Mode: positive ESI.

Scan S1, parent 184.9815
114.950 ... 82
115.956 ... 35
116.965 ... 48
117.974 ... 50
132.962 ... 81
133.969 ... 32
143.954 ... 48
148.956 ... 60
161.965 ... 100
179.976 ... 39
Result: Reads as inorganic or metal-containing ion. It comes off at 603 s.

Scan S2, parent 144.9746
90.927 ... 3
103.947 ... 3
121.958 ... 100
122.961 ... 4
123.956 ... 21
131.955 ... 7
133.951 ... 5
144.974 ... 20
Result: Reads as inorganic or metal-containing ion. It comes off at 584 s.

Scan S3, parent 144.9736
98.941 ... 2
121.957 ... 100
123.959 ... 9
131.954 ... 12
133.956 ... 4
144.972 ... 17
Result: Reads as inorganic or metal-containing ion. It comes off at 579 s.

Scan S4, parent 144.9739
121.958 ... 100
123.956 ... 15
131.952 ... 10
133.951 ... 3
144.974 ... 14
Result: Reads as inorganic or metal-containing ion. It comes off at 580 s.

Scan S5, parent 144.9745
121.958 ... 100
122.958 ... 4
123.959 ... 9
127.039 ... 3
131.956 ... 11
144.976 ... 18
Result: Reads as inorganic or metal-containing ion. It comes off at 585 s.

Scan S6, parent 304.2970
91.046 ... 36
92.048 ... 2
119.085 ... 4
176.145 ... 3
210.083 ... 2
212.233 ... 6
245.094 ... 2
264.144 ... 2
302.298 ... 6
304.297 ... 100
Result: Ion formula C21H38N+; adduct and structure open. It comes off at 600 s.

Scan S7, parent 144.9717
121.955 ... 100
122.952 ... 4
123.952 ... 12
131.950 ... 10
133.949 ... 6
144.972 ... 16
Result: Reads as inorganic or metal-containing ion. It comes off at 561 s.

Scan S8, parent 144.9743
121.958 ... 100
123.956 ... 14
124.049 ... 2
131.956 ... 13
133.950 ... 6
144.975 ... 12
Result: Reads as inorganic or metal-containing ion. It comes off at 582 s.

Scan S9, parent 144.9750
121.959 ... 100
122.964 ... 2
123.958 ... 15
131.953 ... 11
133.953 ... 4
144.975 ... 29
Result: Reads as inorganic or metal-containing ion. It comes off at 590 s.

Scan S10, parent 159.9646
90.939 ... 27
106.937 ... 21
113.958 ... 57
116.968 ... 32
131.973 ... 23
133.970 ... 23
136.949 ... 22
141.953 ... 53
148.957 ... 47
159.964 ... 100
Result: Reads as inorganic or metal-containing ion. This scan alone may not settle the call. It comes off at 605 s.

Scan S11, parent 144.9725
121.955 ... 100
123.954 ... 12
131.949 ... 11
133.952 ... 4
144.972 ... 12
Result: Reads as inorganic or metal-containing ion. It comes off at 566 s.

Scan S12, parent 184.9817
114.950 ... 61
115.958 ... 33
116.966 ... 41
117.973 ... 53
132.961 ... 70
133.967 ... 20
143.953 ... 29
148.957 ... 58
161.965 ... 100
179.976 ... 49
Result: Reads as inorganic or metal-containing ion. It comes off at 604 s.

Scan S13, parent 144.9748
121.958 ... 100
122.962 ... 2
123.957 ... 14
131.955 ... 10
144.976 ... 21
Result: Reads as inorganic or metal-containing ion. It comes off at 589 s.

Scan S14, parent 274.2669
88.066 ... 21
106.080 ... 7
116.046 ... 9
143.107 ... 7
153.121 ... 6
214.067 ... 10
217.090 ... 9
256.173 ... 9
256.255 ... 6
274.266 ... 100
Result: Precursor loses H2O to 256.255. It comes off at 581 s.

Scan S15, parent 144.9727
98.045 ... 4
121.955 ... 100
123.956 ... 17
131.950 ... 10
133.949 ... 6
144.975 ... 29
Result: Reads as inorganic or metal-containing ion. It comes off at 569 s.

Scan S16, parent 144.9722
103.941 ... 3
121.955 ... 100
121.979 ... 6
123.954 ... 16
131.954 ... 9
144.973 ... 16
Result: Reads as inorganic or metal-containing ion. It comes off at 565 s.

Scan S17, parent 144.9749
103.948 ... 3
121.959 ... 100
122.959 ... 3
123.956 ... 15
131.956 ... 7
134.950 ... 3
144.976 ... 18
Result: Reads as inorganic or metal-containing ion. It comes off at 588 s.

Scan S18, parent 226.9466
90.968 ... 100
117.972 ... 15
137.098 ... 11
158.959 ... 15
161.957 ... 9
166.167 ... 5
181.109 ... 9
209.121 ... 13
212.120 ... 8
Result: Reads as inorganic or metal-containing ion. This scan alone may not settle the call. It comes off at 594 s.

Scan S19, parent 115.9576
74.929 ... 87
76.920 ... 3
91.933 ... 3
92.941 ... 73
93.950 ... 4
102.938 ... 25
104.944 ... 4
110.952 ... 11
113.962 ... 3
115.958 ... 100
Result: Reads as inorganic or metal-containing ion. It comes off at 604 s.

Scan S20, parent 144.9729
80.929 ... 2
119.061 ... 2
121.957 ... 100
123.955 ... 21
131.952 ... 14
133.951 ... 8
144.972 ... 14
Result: Reads as inorganic or metal-containing ion. It comes off at 571 s.

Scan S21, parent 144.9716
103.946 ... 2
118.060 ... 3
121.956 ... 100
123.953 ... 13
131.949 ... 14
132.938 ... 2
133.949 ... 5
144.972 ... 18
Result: Reads as inorganic or metal-containing ion. It comes off at 564 s.

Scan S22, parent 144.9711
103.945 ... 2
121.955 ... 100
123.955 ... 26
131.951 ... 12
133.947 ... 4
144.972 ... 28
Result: Reads as inorganic or metal-containing ion. It comes off at 560 s.

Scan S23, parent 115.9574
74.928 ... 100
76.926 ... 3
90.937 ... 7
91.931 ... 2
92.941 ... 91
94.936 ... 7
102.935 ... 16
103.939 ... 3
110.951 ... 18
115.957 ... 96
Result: Reads as inorganic or metal-containing ion. It comes off at 603 s.

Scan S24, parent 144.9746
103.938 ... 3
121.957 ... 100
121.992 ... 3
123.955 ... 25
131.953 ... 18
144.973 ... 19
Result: Reads as inorganic or metal-containing ion. It comes off at 587 s.

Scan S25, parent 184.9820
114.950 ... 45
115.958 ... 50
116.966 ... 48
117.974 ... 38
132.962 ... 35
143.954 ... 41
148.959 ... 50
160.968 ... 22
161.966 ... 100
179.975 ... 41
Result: Reads as inorganic or metal-containing ion. It comes off at 605 s.

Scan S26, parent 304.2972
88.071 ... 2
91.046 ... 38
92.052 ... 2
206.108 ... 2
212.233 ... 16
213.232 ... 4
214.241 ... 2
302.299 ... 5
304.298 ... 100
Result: Ion formula C21H38N+; adduct and structure open. It comes off at 601 s.

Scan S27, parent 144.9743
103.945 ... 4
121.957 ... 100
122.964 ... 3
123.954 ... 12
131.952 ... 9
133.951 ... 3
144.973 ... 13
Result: Reads as inorganic or metal-containing ion. It comes off at 583 s.

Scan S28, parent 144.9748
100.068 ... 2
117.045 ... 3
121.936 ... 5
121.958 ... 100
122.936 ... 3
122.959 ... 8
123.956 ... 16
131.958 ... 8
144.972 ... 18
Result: Reads as inorganic or metal-containing ion. It comes off at 587 s.

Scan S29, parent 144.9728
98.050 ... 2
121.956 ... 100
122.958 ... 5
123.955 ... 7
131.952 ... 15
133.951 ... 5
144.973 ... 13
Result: Reads as inorganic or metal-containing ion. It comes off at 572 s.

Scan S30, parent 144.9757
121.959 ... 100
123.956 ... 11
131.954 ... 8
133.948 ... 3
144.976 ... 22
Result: Reads as inorganic or metal-containing ion. It comes off at 594 s.

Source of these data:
Study organism: Homo sapiens
Instrument: maXis
Study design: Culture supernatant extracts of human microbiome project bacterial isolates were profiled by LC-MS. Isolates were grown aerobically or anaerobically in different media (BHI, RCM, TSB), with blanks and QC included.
Extract: SPE, 100% methanol elution
Medium: tryptic soy broth
Material: culture supernatant
Method: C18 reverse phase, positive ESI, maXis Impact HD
Strain: Staphylococcus epidermidis NIHLM023
Setting: aerobic
Data set: HMP cultures full set
